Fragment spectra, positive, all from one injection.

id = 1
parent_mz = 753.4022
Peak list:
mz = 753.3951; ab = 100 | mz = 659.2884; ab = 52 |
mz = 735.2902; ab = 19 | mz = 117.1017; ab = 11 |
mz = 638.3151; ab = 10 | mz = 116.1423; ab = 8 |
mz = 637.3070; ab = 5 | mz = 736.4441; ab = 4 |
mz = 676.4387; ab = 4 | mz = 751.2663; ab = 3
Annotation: Small ions: 117.1017 C5H13N2O+, 116.1423 C7H18N+. Eluted at 2.6 min.

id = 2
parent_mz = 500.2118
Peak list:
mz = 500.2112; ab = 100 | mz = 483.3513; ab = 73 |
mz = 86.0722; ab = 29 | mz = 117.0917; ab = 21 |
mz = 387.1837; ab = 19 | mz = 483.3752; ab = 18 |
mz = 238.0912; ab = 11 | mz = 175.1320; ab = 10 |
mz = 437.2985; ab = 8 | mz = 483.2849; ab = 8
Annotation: Ion formula probably C23H34NO11+. The call may need more than this one scan. Eluted at 0.6 min.

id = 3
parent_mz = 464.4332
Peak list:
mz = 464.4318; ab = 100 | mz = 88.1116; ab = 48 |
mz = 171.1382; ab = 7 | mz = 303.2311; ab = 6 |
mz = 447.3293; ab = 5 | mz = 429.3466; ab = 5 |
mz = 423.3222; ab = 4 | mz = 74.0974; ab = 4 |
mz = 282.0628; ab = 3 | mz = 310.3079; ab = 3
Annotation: Small ions: 171.1382 C10H19O2+, 88.1116 C5H14N+, 74.0974 C4H12N+. Eluted at 2.2 min.

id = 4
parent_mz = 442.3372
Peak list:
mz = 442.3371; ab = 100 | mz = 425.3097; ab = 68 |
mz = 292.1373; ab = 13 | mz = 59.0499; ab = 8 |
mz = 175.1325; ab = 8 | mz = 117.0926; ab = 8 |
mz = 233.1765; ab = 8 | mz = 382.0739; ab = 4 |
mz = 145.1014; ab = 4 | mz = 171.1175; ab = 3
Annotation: Losses from the precursor: NH3 to 425.3097. Small ions: 171.1175 C13H15+, 145.1014 C11H13+, 59.0499 C3H7O+. Candidate ion formulas, none certain: C25H48NO3S+ 0.15. Eluted at 0.6 min.

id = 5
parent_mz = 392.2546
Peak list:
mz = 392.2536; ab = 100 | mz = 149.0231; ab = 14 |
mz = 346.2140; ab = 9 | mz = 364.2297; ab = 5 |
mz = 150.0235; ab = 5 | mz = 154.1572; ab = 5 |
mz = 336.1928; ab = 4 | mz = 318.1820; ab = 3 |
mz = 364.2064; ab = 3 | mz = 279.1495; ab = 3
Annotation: Ion formula probably C21H34N3O4+. This scan alone may not settle the call. Eluted at 1.2 min.

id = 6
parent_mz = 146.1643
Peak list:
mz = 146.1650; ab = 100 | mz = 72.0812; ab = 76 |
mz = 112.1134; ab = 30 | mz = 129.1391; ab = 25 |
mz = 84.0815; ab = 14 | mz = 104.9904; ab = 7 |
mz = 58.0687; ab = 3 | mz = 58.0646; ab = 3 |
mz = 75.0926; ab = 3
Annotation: Likely spermidine, NCCCCNCCCN or a close isomer (C7H19N3, [M+H]+). Likely class: Organonitrogen compounds. Eluted at 1.7 min.
Annotated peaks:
- 58.0646 C3H8N+ loss of C4H12N2
- 72.0812 C4H10N+ loss of C3H10N2
- 75.0926 C3H11N2+ loss of C4H9N
- 129.1391 C7H17N2+ loss of NH3
- 146.1650 precursor
Chance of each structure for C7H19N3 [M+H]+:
- spermidine, NCCCCNCCCN 0.48
- other 0.52

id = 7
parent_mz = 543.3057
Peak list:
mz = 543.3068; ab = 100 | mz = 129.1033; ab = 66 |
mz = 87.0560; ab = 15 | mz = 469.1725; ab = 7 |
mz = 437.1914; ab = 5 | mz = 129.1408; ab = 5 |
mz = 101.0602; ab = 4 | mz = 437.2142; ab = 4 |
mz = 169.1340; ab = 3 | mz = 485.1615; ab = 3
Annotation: Small ions: 101.0602 C5H9O2+, 87.0560 C3H7N2O+. Eluted at 0.6 min.

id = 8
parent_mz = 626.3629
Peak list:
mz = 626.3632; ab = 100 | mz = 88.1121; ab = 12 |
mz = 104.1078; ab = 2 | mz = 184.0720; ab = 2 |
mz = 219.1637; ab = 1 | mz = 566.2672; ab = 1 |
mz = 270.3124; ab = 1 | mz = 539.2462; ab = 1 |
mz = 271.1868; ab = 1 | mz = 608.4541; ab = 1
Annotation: Small ions: 104.1078 C5H14NO+, 88.1121 C5H14N+. Eluted at 3.0 min.

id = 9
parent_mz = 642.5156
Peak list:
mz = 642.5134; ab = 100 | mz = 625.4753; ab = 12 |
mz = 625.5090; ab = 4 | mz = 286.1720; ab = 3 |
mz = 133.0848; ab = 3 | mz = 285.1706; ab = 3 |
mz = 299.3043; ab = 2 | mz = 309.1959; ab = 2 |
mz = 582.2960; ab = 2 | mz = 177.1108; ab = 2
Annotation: Ion formula probably C33H72NO10+. The call may need more than this one scan. Eluted at 2.9 min.

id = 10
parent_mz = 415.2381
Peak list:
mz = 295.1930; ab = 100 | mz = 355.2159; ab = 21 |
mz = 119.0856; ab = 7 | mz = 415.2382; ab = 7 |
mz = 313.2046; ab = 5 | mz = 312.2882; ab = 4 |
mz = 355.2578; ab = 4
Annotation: Losses from the precursor: C2H4O2 to 355.2159. Small ions: 119.0856 C9H11+. Candidate ion formulas, none certain: C19H35N4O4S+ 0.09. Eluted at 2.3 min.

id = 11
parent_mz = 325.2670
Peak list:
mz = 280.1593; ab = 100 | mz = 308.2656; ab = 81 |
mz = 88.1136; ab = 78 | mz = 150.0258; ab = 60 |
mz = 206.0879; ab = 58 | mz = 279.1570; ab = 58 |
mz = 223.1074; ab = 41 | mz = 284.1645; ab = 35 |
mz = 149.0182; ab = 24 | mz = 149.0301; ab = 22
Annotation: Unassigned. Eluted at 2.9 min.

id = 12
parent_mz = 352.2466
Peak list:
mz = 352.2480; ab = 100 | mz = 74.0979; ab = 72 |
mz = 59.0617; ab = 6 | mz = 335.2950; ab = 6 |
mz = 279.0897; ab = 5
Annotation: Ion formula probably C20H34NO4+. This scan alone may not settle the call. Eluted at 2.9 min.

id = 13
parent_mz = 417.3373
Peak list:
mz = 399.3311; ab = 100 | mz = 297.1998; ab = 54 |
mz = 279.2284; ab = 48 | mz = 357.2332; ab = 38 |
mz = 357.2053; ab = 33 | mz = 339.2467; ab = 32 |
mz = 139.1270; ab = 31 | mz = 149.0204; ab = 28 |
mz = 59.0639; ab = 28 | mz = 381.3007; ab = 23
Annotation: Ion C27H45O3+, likely [M+H]+ of C27H44O3; structure open. Eluted at 2.3 min.

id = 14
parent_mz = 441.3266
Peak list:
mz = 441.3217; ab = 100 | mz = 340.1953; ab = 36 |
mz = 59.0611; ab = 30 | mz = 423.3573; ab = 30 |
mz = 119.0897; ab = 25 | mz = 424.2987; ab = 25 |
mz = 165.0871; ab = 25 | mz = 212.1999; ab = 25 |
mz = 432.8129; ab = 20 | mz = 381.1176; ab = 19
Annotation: Losses from the precursor: NH3 to 424.2987. Small ions: 59.0611 C2H7N2+. Eluted at 1.5 min.

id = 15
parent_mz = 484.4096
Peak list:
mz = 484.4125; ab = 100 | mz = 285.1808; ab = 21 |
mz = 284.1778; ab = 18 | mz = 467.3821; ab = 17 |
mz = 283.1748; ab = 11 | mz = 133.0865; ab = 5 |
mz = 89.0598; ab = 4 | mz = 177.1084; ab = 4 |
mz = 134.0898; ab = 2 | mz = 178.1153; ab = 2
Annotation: Losses from the precursor: NH3 to 467.3821. Small ions: 133.0865 C6H13O3+, 89.0598 C4H9O2+. Commonly read as 133.0865 (polyethylene glycol unit), 89.0598 (polyethylene glycol unit), though other structures fit. Eluted at 2.1 min.

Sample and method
Sample origin: Homo sapiens
Study design: Huh-7 (HuH-7 Lok) hepatoma cells with stable overexpression or shRNA knockdown of NAFLD-associated genes (GCKR, PPP1R3B, TM6SF2) were lipid-starved and loaded with oleic acid. Untargeted lipidomics compares each modified line with its vector or non-targeting control.
Run details: medium: delipidated serum DMEM; time: 24 h; method: positive mode QTOF lipidomics; treatment: oleic acid 200 uM; genotype: non-targeting shRNA control; material: cultured hepatoma cells; strain: HuH-7 Lok
Study: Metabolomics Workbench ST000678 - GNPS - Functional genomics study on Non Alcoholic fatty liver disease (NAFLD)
